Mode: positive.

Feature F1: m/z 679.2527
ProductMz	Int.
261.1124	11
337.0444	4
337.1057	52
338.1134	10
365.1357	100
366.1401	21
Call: Ranked ion formulas (unconfirmed): C33H43O15+ (score 0.09, explains 100%). RT = 4.7 min

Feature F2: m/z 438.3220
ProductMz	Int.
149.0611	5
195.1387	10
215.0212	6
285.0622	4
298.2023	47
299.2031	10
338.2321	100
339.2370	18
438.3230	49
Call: Ranked ion formulas (unconfirmed): C25H44NO5+ (score 0.69, explains 85%). If C25H44NO5+: fragments: 338.2321 C19H32NO4+, 298.2023 C16H28NO4+, 195.1387 C12H19O2+, 149.0611 C9H9O2+. RT = 4.7 min

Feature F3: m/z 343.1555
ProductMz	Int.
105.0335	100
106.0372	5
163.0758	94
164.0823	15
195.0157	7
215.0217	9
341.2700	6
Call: Tentatively Di(propylene glycol) dibenzoate, CC(COCC(C)OC(=O)c1ccccc1)OC(=O)c1ccccc1 (C20H22O5, [M+H]+). Class: Benzene and substituted derivatives. Estimated probability 0.60. RT = 5.0 min.
Ranked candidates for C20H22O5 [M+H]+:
  Di(propylene glycol) dibenzoate, CC(COCC(C)OC(=O)c1ccccc1)OC(=O)c1ccccc1, p=0.60
  2-(2-benzoyloxypropoxy)propyl benzoate, CC(COC(=O)c1ccccc1)OCC(C)OC(=O)c1ccccc1, p=0.11
  3-(3-benzoyloxypropoxy)propyl benzoate, O=C(OCCCOCCCOC(=O)c1ccccc1)c1ccccc1, p=0.10
  2-(1-benzoyloxypropan-2-yloxy)propyl benzoate, CC(COC(=O)c1ccccc1)OC(C)COC(=O)c1ccccc1, p=0.09
  something else, p=0.10
Peaks:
  105.0335 C7H5O+
  163.0758 C10H11O2+

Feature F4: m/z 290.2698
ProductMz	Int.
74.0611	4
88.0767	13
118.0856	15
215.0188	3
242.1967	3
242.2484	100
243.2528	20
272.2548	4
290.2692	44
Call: C16H36NO3+; most likely C16H35NO3 as [M+H]+. No structure assigned. Class: Organonitrogen compounds. Estimated probability 0.81. RT = 5.4 min.
Ranked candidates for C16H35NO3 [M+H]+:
  N,N-bis(2-hydroxyethyl)dodecan-1-amine oxide, CCCCCCCCCCCC[N+]([O-])(CCO)CCO, p=0.46
  something else, p=0.54
Peaks:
  88.0767 C4H10NO+
  118.0856 C5H12NO2+
  242.2484 C15H32NO+
  290.2692 C16H36NO3+ precursor

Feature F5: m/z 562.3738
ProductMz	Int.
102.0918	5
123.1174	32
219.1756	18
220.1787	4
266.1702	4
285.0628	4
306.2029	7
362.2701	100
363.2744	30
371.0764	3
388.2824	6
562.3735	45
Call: Ion formula probably C32H52NO7+. Estimated probability 0.61. RT = 5.7 min.
Ranked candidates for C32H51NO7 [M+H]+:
  CC(C)(C)c1cc(CCC(=O)OCCN2C(C)(C)CC(OC(=O)CCC(=O)O)CC2(C)C)cc(C(C)(C)C)c1O (in silico), p=0.19
  something else, p=0.81
Peaks:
  102.0918 C5H12NO+
  123.1174 C9H15+
  219.1756 C15H23O+
  362.2701 C22H36NO3+
  562.3735 C32H52NO7+ precursor

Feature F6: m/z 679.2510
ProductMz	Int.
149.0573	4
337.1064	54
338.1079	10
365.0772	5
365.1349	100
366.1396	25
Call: C38H40NaO10+; most likely C19H20O5 as [2M+Na]+. No structure assigned. Class: Benzene and substituted derivatives. This ion alone may not settle the call. Estimated probability 0.84. RT = 6.2 min.
Peaks:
  149.0573 C7H10NaO2+

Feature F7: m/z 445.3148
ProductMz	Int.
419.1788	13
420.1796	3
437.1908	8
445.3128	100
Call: Ion formula probably C22H46NaO7+. This ion alone may not settle the call. RT = 6.4 min

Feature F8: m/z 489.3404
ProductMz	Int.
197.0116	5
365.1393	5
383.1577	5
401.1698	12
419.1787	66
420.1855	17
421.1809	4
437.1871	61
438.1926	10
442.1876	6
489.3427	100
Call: Ion formula probably C24H50NaO8+. This ion alone may not settle the call. Some main peaks are unassigned, so the spectrum may be mixed. RT = 6.4 min

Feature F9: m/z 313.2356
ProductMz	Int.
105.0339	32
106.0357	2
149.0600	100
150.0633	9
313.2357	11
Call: Ion formula probably C18H33O4+. This ion alone may not settle the call. Estimated probability 0.69. RT = 6.6 min.
Peaks:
  105.0339 C7H5O+
  149.0600 C9H9O2+
  313.2357 C18H33O4+ precursor

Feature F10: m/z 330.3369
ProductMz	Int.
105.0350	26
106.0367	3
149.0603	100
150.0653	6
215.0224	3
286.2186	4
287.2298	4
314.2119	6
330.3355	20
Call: Composition C20H44NO2+; not identified further. RT = 6.9 min

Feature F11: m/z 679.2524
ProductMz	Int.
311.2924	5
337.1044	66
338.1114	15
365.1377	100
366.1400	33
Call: Ranked ion formulas (unconfirmed): C40H39O10+ (score 0.14, explains 100%). RT = 7.4 min

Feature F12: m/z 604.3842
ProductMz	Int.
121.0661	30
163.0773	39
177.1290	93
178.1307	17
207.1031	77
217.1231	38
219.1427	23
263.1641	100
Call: [M+NH4]+ of C34H50O8, probably Cc1cc(CCC(=O)OCCOCCOCCOC(=O)CCc2cc(C)c(O)c(C(C)(C)C)c2)cc(C(C)(C)C)c1O. Class: Benzene and substituted derivatives. Estimated probability 0.82. RT = 7.5 min.
Ranked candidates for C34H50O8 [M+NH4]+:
  Cc1cc(CCC(=O)OCCOCCOCCOC(=O)CCc2cc(C)c(O)c(C(C)(C)C)c2)cc(C(C)(C)C)c1O, p=0.82
  something else, p=0.18
Peaks:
  121.0661 C8H9O+
  163.0773 C10H11O2+
  177.1290 C12H17O+ from *Cc1cc(C)c(O)c(C(C)(C)C)c1
  207.1031 C12H15O3+
  217.1231 C14H17O2+
  263.1641 C16H23O3+ from *CCOC(=O)CCc1cc(C)c(O)c(C(C)(C)C)c1

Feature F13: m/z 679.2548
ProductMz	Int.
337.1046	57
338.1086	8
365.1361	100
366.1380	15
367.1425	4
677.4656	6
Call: Ranked ion formulas (unconfirmed): C40H39O10+ (score 0.13, explains 92%). RT = 7.6 min

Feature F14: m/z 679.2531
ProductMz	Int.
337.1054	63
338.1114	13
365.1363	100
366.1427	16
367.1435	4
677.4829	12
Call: Ranked ion formulas (unconfirmed): C40H39O10+ (score 0.12, explains 89%). RT = 7.7 min

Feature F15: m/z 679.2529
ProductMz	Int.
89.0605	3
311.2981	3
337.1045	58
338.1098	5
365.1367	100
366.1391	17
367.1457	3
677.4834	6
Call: Ranked ion formulas (unconfirmed): C40H39O10+ (score 0.12, explains 92%). RT = 7.7 min

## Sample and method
Instrument: maXis
Study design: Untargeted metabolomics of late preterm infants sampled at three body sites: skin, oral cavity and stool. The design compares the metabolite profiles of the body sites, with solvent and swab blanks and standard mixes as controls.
Sample metadata: run type: blank; method: C18 RP-UPLC maXis Impact positive mode
